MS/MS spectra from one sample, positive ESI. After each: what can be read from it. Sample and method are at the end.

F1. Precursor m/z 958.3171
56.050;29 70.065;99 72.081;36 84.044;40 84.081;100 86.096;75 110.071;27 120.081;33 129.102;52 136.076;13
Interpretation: Fragments with one fitting formula: 136.076 C8H10NO+, 129.102 C6H13N2O+, 120.081 C8H10N+, 110.071 C5H8N3+, 86.096 C5H12N+, 84.081 C5H10N+, 84.044 C4H6NO+, 72.081 C4H10N+, 70.065 C4H8N+, 56.050 C3H6N+. Commonly read as 120.081 (phenylalanine immonium), 110.071 (histidine immonium), 86.096 (leucine or isoleucine immonium), though other structures fit. Elutes at 5.8 min.

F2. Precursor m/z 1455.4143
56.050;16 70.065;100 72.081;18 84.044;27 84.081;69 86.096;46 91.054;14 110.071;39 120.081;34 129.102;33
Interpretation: Fragments with one fitting formula: 129.102 C6H13N2O+, 120.081 C8H10N+, 110.071 C5H8N3+, 91.054 C7H7+, 86.096 C5H12N+, 84.081 C5H10N+, 84.044 C4H6NO+, 72.081 C4H10N+, 70.065 C4H8N+, 56.050 C3H6N+. Commonly read as 120.081 (phenylalanine immonium), 110.071 (histidine immonium), 86.096 (leucine or isoleucine immonium), though other structures fit. Elutes at 5.4 min.

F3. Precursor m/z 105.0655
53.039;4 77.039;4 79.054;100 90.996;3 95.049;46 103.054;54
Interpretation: Unknown. Elutes at 6.3 min.

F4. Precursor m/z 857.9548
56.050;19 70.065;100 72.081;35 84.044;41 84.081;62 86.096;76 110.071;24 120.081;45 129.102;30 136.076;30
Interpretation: Fragments with one fitting formula: 136.076 C8H10NO+, 129.102 C6H13N2O+, 120.081 C8H10N+, 110.071 C5H8N3+, 86.096 C5H12N+, 84.081 C5H10N+, 84.044 C4H6NO+, 72.081 C4H10N+, 70.065 C4H8N+, 56.050 C3H6N+. Commonly read as 136.076 (tyrosine immonium), 120.081 (phenylalanine immonium), 110.071 (histidine immonium), though other structures fit. Elutes at 5.4 min.

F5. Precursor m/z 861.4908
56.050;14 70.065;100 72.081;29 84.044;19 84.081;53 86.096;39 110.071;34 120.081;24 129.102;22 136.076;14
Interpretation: Fragments with one fitting formula: 136.076 C8H10NO+, 129.102 C6H13N2O+, 120.081 C8H10N+, 110.071 C5H8N3+, 86.096 C5H12N+, 84.081 C5H10N+, 84.044 C4H6NO+, 72.081 C4H10N+, 70.065 C4H8N+, 56.050 C3H6N+. Commonly read as 120.081 (phenylalanine immonium), 110.071 (histidine immonium), 86.096 (leucine or isoleucine immonium), though other structures fit. Elutes at 5.4 min.

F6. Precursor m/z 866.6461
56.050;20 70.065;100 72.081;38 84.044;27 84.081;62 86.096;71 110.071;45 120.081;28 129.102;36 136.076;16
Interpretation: Fragments with one fitting formula: 136.076 C8H10NO+, 129.102 C6H13N2O+, 120.081 C8H10N+, 110.071 C5H8N3+, 86.096 C5H12N+, 84.081 C5H10N+, 84.044 C4H6NO+, 72.081 C4H10N+, 70.065 C4H8N+, 56.050 C3H6N+. Commonly read as 136.076 (tyrosine immonium), 120.081 (phenylalanine immonium), 110.071 (histidine immonium), though other structures fit. Elutes at 5.4 min.

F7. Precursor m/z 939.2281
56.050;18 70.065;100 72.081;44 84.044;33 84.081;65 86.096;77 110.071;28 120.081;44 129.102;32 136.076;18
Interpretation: Fragments with one fitting formula: 136.076 C8H10NO+, 129.102 C6H13N2O+, 120.081 C8H10N+, 110.071 C5H8N3+, 86.096 C5H12N+, 84.081 C5H10N+, 84.044 C4H6NO+, 72.081 C4H10N+, 70.065 C4H8N+, 56.050 C3H6N+. Commonly read as 136.076 (tyrosine immonium), 120.081 (phenylalanine immonium), 110.071 (histidine immonium), though other structures fit. Elutes at 5.4 min.

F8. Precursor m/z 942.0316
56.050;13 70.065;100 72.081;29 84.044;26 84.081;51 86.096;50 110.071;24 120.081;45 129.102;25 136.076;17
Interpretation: Fragments with one fitting formula: 136.076 C8H10NO+, 129.102 C6H13N2O+, 120.081 C8H10N+, 110.071 C5H8N3+, 86.096 C5H12N+, 84.081 C5H10N+, 84.044 C4H6NO+, 72.081 C4H10N+, 70.065 C4H8N+, 56.050 C3H6N+. Commonly read as 136.076 (tyrosine immonium), 120.081 (phenylalanine immonium), 110.071 (histidine immonium), though other structures fit. Elutes at 5.4 min.

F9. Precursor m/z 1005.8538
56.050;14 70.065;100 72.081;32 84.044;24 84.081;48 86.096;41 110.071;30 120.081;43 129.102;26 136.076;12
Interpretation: Fragments with one fitting formula: 136.076 C8H10NO+, 129.102 C6H13N2O+, 120.081 C8H10N+, 110.071 C5H8N3+, 86.096 C5H12N+, 84.081 C5H10N+, 84.044 C4H6NO+, 72.081 C4H10N+, 70.065 C4H8N+, 56.050 C3H6N+. Commonly read as 120.081 (phenylalanine immonium), 110.071 (histidine immonium), 86.096 (leucine or isoleucine immonium), though other structures fit. Elutes at 5.5 min.

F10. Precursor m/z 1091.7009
60.081;7[C3H10N+] 70.065;2 71.073;4 86.096;37[C5H12N+] 98.984;4 104.107;6[C5H14NO+] 125.000;17[C2H6O4P+] 184.073;100[C5H15NO4P+] 496.337;5 546.355;20
Interpretation: Tentatively the lipid LPC 20:3 or its isomer PC O-20:3 (C28H52NO7P, [2M+H]+). Another ion of the same compound would help confirm this. Elutes at 7.5 min.

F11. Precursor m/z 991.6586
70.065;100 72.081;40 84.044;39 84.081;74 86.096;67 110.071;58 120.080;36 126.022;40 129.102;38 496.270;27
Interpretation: Fragments with one fitting formula: 129.102 C6H13N2O+, 120.080 C8H10N+, 110.071 C5H8N3+, 86.096 C5H12N+, 84.081 C5H10N+, 84.044 C4H6NO+, 72.081 C4H10N+, 70.065 C4H8N+. Commonly read as 120.080 (phenylalanine immonium), 110.071 (histidine immonium), 86.096 (leucine or isoleucine immonium), though other structures fit. Elutes at 5.4 min.

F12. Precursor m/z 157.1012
58.900;2 74.937;12 92.948;3 115.964;10 129.070;13[C10H9+] 133.974;7 141.070;13[C11H9+] 142.078;83[C11H10+•] 149.105;2 157.101;100[C12H13+ (precursor)]
Interpretation: Composition C12H13+; not identified further. This scan alone may not settle the call. Elutes at 5.7 min.

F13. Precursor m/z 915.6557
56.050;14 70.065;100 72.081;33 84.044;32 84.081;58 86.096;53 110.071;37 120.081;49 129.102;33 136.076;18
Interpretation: Fragments with one fitting formula: 136.076 C8H10NO+, 129.102 C6H13N2O+, 120.081 C8H10N+, 110.071 C5H8N3+, 86.096 C5H12N+, 84.081 C5H10N+, 84.044 C4H6NO+, 72.081 C4H10N+, 70.065 C4H8N+, 56.050 C3H6N+. Commonly read as 136.076 (tyrosine immonium), 120.081 (phenylalanine immonium), 110.071 (histidine immonium), though other structures fit. Elutes at 5.4 min.

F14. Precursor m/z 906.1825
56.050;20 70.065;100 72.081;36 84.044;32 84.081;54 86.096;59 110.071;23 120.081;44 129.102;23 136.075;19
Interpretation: Fragments with one fitting formula: 136.075 C8H10NO+, 129.102 C6H13N2O+, 120.081 C8H10N+, 110.071 C5H8N3+, 86.096 C5H12N+, 84.081 C5H10N+, 84.044 C4H6NO+, 72.081 C4H10N+, 70.065 C4H8N+, 56.050 C3H6N+. Commonly read as 136.075 (tyrosine immonium), 120.081 (phenylalanine immonium), 110.071 (histidine immonium), though other structures fit. Elutes at 5.4 min.

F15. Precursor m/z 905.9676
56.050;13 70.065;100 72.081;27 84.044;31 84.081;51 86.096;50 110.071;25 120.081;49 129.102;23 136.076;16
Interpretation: Fragments with one fitting formula: 136.076 C8H10NO+, 129.102 C6H13N2O+, 120.081 C8H10N+, 110.071 C5H8N3+, 86.096 C5H12N+, 84.081 C5H10N+, 84.044 C4H6NO+, 72.081 C4H10N+, 70.065 C4H8N+, 56.050 C3H6N+. Commonly read as 136.076 (tyrosine immonium), 120.081 (phenylalanine immonium), 110.071 (histidine immonium), though other structures fit. Elutes at 5.4 min.

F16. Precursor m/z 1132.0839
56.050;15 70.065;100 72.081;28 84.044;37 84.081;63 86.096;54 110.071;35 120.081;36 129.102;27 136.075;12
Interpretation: Fragments with one fitting formula: 136.075 C8H10NO+, 129.102 C6H13N2O+, 120.081 C8H10N+, 110.071 C5H8N3+, 86.096 C5H12N+, 84.081 C5H10N+, 84.044 C4H6NO+, 72.081 C4H10N+, 70.065 C4H8N+, 56.050 C3H6N+. Commonly read as 120.081 (phenylalanine immonium), 110.071 (histidine immonium), 86.096 (leucine or isoleucine immonium), though other structures fit. Elutes at 5.3 min.

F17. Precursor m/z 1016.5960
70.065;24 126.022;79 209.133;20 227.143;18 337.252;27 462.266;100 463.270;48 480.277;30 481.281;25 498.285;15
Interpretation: Fragments with one fitting formula: 70.065 C4H8N+. Commonly read as 70.065 (proline immonium), though other structures fit. Elutes at 5.6 min.

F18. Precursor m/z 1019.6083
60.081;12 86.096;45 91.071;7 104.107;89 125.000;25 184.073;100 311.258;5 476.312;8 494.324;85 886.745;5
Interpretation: Fragments with one fitting formula: 104.107 C5H14NO+, 86.096 C5H12N+, 60.081 C3H10N+. Commonly read as 104.107 (choline), though other structures fit. Elutes at 7.2 min.

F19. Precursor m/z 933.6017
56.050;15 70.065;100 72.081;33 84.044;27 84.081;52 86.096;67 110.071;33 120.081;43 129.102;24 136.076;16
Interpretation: Fragments with one fitting formula: 136.076 C8H10NO+, 129.102 C6H13N2O+, 120.081 C8H10N+, 110.071 C5H8N3+, 86.096 C5H12N+, 84.081 C5H10N+, 84.044 C4H6NO+, 72.081 C4H10N+, 70.065 C4H8N+, 56.050 C3H6N+. Commonly read as 136.076 (tyrosine immonium), 120.081 (phenylalanine immonium), 110.071 (histidine immonium), though other structures fit. Elutes at 5.5 min.

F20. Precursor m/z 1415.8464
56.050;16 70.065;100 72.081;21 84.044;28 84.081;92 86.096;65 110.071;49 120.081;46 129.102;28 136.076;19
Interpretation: Fragments with one fitting formula: 136.076 C8H10NO+, 129.102 C6H13N2O+, 120.081 C8H10N+, 110.071 C5H8N3+, 86.096 C5H12N+, 84.081 C5H10N+, 84.044 C4H6NO+, 72.081 C4H10N+, 70.065 C4H8N+, 56.050 C3H6N+. Commonly read as 136.076 (tyrosine immonium), 120.081 (phenylalanine immonium), 110.071 (histidine immonium), though other structures fit. Elutes at 5.4 min.

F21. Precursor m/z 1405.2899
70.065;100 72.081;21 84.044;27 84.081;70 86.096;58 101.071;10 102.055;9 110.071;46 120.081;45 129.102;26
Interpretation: Fragments with one fitting formula: 129.102 C6H13N2O+, 120.081 C8H10N+, 110.071 C5H8N3+, 102.055 C4H8NO2+, 101.071 C4H9N2O+, 86.096 C5H12N+, 84.081 C5H10N+, 84.044 C4H6NO+, 72.081 C4H10N+, 70.065 C4H8N+. Commonly read as 120.081 (phenylalanine immonium), 110.071 (histidine immonium), 86.096 (leucine or isoleucine immonium), though other structures fit. Elutes at 5.4 min.

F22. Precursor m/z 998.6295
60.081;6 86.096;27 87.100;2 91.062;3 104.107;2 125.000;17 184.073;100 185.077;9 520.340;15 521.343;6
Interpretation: Fragments with one fitting formula: 86.096 C5H12N+, 60.081 C3H10N+. Elutes at 7.2 min.

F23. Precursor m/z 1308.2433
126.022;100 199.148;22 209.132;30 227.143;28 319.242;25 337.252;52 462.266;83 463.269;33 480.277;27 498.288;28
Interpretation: Not annotated. Elutes at 5.7 min.

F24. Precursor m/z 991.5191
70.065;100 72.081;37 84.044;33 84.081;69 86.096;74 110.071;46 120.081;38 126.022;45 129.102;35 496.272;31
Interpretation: Fragments with one fitting formula: 129.102 C6H13N2O+, 120.081 C8H10N+, 110.071 C5H8N3+, 86.096 C5H12N+, 84.081 C5H10N+, 84.044 C4H6NO+, 72.081 C4H10N+, 70.065 C4H8N+. Commonly read as 120.081 (phenylalanine immonium), 110.071 (histidine immonium), 86.096 (leucine or isoleucine immonium), though other structures fit. Elutes at 5.4 min.

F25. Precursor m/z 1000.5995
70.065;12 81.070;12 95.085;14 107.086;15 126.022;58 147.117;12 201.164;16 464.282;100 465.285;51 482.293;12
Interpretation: Tentative composition C52H91N2O12S2+. What was isolated is the M+1 isotope of that ion. Elutes at 6.3 min.

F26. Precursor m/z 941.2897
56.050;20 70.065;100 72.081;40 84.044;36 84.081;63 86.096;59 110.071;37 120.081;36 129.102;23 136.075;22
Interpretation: Fragments with one fitting formula: 136.075 C8H10NO+, 129.102 C6H13N2O+, 120.081 C8H10N+, 110.071 C5H8N3+, 86.096 C5H12N+, 84.081 C5H10N+, 84.044 C4H6NO+, 72.081 C4H10N+, 70.065 C4H8N+, 56.050 C3H6N+. Commonly read as 136.075 (tyrosine immonium), 120.081 (phenylalanine immonium), 110.071 (histidine immonium), though other structures fit. Elutes at 5.4 min.

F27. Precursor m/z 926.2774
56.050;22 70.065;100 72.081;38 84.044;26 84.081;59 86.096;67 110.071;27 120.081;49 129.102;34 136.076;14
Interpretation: Fragments with one fitting formula: 136.076 C8H10NO+, 129.102 C6H13N2O+, 120.081 C8H10N+, 110.071 C5H8N3+, 86.096 C5H12N+, 84.081 C5H10N+, 84.044 C4H6NO+, 72.081 C4H10N+, 70.065 C4H8N+, 56.050 C3H6N+. Commonly read as 120.081 (phenylalanine immonium), 110.071 (histidine immonium), 86.096 (leucine or isoleucine immonium), though other structures fit. Elutes at 6.0 min.

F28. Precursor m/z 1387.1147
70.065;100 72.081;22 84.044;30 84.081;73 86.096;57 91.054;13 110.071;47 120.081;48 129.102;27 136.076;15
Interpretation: Fragments with one fitting formula: 136.076 C8H10NO+, 129.102 C6H13N2O+, 120.081 C8H10N+, 110.071 C5H8N3+, 91.054 C7H7+, 86.096 C5H12N+, 84.081 C5H10N+, 84.044 C4H6NO+, 72.081 C4H10N+, 70.065 C4H8N+. Commonly read as 136.076 (tyrosine immonium), 120.081 (phenylalanine immonium), 110.071 (histidine immonium), though other structures fit. Elutes at 5.4 min.

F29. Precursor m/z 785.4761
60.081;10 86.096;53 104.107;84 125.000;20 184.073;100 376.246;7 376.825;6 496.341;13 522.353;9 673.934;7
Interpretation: Fragments with one fitting formula: 104.107 C5H14NO+, 86.096 C5H12N+, 60.081 C3H10N+. Commonly read as 104.107 (choline), though other structures fit. Elutes at 7.6 min.

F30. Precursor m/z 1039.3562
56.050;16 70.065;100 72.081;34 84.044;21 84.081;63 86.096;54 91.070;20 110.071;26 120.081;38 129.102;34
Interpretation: Fragments with one fitting formula: 129.102 C6H13N2O+, 120.081 C8H10N+, 110.071 C5H8N3+, 86.096 C5H12N+, 84.081 C5H10N+, 84.044 C4H6NO+, 72.081 C4H10N+, 70.065 C4H8N+, 56.050 C3H6N+. Commonly read as 120.081 (phenylalanine immonium), 110.071 (histidine immonium), 86.096 (leucine or isoleucine immonium), though other structures fit. Elutes at 5.4 min.

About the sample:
Sample origin: Mus musculus
Acquired on: Q Exactive
Extract: 70% methanol
Material: liver
Project: BAAT knockout mouse metabolome
Accession: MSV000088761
